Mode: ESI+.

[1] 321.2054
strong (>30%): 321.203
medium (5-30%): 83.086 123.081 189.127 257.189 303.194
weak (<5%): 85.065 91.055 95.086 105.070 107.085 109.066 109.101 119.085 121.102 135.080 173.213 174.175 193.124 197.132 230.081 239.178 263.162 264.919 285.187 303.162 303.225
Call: Neutral losses: H2O to 303.194, CH2O2 + H2O to 257.189. By mass alone: 123.081 C8H11O+, 121.102 C9H13+, 119.085 C9H11+, 109.101 C8H13+, 109.066 C7H9O+, 107.085 C8H11+, 105.070 C8H9+, 95.086 C7H11+, 91.055 C7H7+, 85.065 C5H9O+, 83.086 C6H11+. No confident formula. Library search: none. Eluted at 4.2 min.

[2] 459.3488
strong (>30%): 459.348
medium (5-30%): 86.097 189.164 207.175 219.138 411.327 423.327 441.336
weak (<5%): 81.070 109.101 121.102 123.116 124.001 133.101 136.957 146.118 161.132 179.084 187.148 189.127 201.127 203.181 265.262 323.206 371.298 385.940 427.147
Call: Neutral losses: 2 H2O to 423.327. By mass alone: 161.132 C12H17+, 146.118 C7H16NO2+, 133.101 C10H13+, 123.116 C9H15+, 121.102 C9H13+, 109.101 C8H13+, 86.097 C5H12N+, 81.070 C6H9+. No confident formula. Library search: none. Eluted at 4.2 min.

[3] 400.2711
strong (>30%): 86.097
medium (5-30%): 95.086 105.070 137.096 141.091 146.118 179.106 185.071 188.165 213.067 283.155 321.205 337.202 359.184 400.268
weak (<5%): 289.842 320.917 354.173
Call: By mass alone: 146.118 C7H16NO2+, 141.091 C8H13O2+, 137.096 C9H13O+, 105.070 C8H9+, 95.086 C7H11+, 86.097 C5H12N+. Tentative formulas, best first: C21H38NO6+ (73% of fragment height). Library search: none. Eluted at 4.3 min.

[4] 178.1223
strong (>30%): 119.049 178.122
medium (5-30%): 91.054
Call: The ion is C11H16NO+. Eluted at 4.3 min.
Peak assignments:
- 178.122 C11H16NO+ precursor
- 119.049 C8H7O+ (C3H9N lost)
- 91.054 C7H7+ (C4H9NO lost)

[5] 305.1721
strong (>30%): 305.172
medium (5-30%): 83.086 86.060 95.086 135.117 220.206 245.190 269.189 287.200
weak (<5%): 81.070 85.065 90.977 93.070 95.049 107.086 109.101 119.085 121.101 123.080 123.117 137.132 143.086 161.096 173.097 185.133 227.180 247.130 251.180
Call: Ion formula probably C16H26NaO4+. Another ion of the same compound would help confirm this. Eluted at 4.3 min.

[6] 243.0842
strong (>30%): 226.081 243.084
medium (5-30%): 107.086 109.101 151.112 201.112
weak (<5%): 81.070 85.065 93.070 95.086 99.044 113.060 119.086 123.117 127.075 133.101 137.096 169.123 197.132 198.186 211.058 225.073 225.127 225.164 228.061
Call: C15H15OS+; most likely C15H14OS as [M+H]+. No structure assigned. Eluted at 4.3 min.
Peak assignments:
- 243.084 C15H15OS+ precursor
- 226.081 C15H14S+•
- 211.058 C14H11S+ (CH4O lost)
- 107.086 C8H11+
Candidates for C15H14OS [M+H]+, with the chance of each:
- 0.10 9,9-dimethylthioxanthene 10-oxide, CC1(C)c2ccccc2S(=O)c2ccccc21
- 0.07 2,7-dimethyl-9H-thioxanthene 10-oxide, Cc1ccc2c(c1)Cc1cc(C)ccc1S2=O
- 0.04 2-ethyl-8-methyldibenzothiophene 5-oxide, CCc1ccc2c(c1)-c1cc(C)ccc1S2=O
- 0.04 1,2-dimethyl-9H-thioxanthene 10-oxide, Cc1ccc2c(c1C)Cc1ccccc1S2=O
- 0.75 something else

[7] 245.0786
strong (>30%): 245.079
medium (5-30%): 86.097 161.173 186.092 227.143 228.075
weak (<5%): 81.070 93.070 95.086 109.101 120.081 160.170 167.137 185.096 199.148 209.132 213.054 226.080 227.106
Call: By mass alone: 109.101 C8H13+, 95.086 C7H11+, 93.070 C7H9+, 86.097 C5H12N+, 81.070 C6H9+. No confident formula. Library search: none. Eluted at 4.4 min.

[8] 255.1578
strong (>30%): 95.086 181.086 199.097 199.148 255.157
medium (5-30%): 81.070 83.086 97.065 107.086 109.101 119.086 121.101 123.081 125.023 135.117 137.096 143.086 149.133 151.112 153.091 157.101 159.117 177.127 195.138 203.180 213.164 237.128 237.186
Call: C14H23O4+; most likely C14H22O4 as [M+H]+. No structure assigned. Eluted at 4.4 min.
Peak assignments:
- 255.157 C14H23O4+ precursor
- 199.097 C10H15O4+ (C4H8 lost)
- 195.138 C12H19O2+ (C2H4O2 lost)
- 181.086 C10H13O3+ (C4H10O lost)
- 177.127 C12H17O+ (C2H6O3 lost)
- 159.117 C12H15+ (C2H8O4 lost)
- 157.101 C12H13+ (C2H10O4 lost)
- 153.091 C9H13O2+
- 151.112 C10H15O+
- 149.133 C11H17+
- 143.086 C11H11+
- 137.096 C9H13O+
- 135.117 C10H15+
- 125.023 C6H5O3+
- 123.081 C8H11O+
- 121.101 C9H13+
- 119.086 C9H11+
- 109.101 C8H13+
- 107.086 C8H11+
- 97.065 C6H9O+
- 95.086 C7H11+
- 83.086 C6H11+
- 81.070 C6H9+
Candidates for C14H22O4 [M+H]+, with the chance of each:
- 0.12 ditert-butyl (2Z,4E)-hexa-2,4-dienedioate, CC(C)(C)OC(=O)C=CC=CC(=O)OC(C)(C)C
- 0.88 something else

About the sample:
Sample origin: Amycolatopsis
Instrument: Q-Exactive
Preparation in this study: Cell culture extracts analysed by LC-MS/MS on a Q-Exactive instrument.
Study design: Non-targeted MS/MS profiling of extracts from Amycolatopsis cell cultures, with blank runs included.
Material: cell culture extract
Method: Q-Exactive LC-MS/MS
Dataset: Amycolatopsis Extracts
